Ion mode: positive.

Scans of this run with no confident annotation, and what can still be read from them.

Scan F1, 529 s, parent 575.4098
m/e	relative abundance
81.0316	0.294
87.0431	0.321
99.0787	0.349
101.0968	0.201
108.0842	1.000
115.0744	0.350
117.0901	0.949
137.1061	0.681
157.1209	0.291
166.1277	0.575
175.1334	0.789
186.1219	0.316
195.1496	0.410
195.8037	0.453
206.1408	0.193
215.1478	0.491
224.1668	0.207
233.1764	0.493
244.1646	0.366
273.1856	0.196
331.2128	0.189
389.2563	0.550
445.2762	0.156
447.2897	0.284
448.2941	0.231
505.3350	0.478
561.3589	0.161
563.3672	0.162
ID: Small ions: 137.1061 C8H13N2+, 87.0431 C4H7O2+.

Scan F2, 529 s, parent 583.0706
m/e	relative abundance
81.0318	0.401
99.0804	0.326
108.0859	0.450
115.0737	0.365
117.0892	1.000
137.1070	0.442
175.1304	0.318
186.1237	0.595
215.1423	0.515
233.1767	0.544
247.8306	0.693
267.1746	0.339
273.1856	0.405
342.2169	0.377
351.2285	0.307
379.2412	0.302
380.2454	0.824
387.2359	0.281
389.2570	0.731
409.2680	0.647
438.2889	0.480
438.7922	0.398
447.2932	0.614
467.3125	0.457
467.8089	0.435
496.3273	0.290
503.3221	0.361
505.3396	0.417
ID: Small ions: 137.1070 C8H13N2+, 99.0804 C6H11O+.

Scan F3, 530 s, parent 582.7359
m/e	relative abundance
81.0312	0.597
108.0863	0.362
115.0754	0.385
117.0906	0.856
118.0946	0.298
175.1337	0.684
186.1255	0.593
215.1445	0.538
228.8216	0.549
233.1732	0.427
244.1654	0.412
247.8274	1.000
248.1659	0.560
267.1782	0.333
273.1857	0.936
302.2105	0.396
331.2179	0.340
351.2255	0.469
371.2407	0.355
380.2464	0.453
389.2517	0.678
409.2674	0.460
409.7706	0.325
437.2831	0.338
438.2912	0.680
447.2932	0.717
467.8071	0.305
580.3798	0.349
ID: Small ions: 117.0906 C6H13O2+, 115.0754 C6H11O2+.

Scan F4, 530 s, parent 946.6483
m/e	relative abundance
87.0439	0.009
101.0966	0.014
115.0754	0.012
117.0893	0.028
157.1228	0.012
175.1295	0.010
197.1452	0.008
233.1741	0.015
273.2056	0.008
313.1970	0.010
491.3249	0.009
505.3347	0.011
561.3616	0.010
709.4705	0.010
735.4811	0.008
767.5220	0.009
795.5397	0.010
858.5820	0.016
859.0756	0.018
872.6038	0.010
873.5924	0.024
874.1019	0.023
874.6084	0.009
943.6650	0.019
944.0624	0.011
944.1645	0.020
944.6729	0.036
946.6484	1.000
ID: Small ions: 115.0754 C6H11O2+, 87.0439 C4H7O2+.

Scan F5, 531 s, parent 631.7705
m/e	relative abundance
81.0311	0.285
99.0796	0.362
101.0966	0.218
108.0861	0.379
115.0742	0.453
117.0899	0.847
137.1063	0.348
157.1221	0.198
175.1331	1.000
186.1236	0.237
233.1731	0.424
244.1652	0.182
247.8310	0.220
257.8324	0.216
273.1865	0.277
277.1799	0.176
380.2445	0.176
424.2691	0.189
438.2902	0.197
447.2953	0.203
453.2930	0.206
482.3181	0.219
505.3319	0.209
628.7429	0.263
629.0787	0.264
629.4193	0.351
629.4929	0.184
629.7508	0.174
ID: Small ions: 157.1221 C9H17O2+, 137.1063 C8H13N2+.

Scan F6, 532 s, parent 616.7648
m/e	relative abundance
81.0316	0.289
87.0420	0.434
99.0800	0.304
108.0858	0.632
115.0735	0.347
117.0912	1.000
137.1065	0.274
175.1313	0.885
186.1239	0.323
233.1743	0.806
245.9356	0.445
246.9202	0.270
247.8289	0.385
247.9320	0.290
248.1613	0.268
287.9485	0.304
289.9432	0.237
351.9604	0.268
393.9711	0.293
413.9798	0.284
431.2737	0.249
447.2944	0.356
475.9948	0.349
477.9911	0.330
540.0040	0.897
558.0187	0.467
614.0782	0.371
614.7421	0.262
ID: Likely inorganic or metal-containing ion. A better scan would help confirm this. Confidence 0.67.

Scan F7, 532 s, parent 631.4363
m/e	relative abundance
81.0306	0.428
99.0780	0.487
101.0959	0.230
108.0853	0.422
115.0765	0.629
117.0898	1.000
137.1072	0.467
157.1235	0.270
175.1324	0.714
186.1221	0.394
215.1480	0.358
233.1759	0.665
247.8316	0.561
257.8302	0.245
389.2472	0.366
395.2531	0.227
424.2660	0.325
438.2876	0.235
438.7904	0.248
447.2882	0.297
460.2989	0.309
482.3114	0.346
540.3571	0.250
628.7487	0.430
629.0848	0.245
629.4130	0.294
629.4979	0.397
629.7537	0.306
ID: Small ions: 137.1072 C8H13N2+, 101.0959 C6H13O+.

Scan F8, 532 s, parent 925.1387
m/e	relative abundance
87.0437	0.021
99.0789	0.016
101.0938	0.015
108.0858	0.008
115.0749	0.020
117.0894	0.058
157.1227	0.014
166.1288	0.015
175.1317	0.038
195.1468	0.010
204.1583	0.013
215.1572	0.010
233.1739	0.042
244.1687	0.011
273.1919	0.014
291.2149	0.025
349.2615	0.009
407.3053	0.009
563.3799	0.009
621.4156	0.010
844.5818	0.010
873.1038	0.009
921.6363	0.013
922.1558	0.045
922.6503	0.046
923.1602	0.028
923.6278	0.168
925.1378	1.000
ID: Small ions: 115.0749 C6H11O2+, 87.0437 C4H7O2+.

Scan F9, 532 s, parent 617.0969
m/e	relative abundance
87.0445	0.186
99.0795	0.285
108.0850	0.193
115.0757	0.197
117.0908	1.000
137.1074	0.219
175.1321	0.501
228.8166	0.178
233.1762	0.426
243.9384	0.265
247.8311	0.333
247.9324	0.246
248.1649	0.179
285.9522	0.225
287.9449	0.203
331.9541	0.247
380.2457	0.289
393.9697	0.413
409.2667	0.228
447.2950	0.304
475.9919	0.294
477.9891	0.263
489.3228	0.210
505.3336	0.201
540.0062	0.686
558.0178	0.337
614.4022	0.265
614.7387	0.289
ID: Small ions: 137.1074 C8H13N2+, 117.0908 C6H13O2+.

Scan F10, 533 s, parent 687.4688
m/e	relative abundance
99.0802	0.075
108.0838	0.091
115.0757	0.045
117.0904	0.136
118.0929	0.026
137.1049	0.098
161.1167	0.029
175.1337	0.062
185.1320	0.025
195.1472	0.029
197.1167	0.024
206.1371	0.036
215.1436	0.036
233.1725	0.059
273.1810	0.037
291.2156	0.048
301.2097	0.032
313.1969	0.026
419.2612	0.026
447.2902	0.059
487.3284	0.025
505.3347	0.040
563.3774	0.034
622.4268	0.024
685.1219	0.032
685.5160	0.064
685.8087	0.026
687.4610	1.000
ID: Small ions: 161.1167 C8H17O3+, 117.0904 C6H13O2+, 99.0802 C6H11O+.

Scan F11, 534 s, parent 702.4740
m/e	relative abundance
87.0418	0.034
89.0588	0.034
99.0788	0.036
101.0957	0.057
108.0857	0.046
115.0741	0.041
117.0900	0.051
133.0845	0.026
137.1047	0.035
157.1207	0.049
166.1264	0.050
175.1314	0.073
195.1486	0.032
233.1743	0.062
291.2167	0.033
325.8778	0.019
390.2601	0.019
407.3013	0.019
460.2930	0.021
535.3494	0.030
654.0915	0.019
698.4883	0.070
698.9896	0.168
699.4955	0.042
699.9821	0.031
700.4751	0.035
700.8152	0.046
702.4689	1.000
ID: Small ions: 101.0957 C6H13O+, 89.0588 C4H9O2+.

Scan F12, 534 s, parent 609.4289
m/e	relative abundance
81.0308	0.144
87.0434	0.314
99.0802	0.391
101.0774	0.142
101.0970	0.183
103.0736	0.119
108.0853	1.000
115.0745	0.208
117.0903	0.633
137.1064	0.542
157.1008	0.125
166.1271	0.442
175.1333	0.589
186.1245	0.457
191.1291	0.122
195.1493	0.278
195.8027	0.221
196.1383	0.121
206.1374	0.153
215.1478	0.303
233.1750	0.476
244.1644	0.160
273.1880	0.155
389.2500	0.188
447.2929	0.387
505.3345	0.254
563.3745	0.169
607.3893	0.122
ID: Small ions: 157.1008 C12H13+, 137.1064 C8H13N2+, 117.0903 C6H13O2+, 99.0802 C6H11O+, 87.0434 C4H7O2+.

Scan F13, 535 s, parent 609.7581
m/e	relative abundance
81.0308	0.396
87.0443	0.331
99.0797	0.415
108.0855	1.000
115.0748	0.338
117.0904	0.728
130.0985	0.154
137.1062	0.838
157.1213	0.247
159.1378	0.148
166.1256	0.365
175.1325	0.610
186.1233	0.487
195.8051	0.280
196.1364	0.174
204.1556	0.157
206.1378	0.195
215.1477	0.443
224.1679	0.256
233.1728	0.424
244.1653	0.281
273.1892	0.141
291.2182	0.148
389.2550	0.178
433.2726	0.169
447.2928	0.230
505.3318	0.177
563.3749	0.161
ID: Small ions: 159.1378 C9H19O2+, 157.1213 C9H17O2+, 137.1062 C8H13N2+, 117.0904 C6H13O2+, 115.0748 C6H11O2+, 87.0443 C4H7O2+.

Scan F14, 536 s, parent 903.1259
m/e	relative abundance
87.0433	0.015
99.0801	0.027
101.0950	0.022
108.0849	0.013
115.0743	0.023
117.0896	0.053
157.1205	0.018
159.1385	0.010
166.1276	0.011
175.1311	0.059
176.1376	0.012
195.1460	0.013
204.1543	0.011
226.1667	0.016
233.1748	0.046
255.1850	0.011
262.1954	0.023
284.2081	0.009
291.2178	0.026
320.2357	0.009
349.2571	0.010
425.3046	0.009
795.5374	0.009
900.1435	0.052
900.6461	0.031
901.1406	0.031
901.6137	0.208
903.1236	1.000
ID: Small ions: 99.0801 C6H11O+, 87.0433 C4H7O2+.

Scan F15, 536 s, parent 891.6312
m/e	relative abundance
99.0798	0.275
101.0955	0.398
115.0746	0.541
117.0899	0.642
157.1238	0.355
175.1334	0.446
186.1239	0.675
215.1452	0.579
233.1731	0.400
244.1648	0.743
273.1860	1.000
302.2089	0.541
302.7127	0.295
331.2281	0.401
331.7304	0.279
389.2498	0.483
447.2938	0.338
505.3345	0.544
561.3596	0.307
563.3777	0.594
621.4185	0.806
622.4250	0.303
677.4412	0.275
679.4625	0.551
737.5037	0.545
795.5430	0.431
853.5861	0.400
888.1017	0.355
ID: Small ions: 115.0746 C6H11O2+, 101.0955 C6H13O+, 99.0798 C6H11O+.
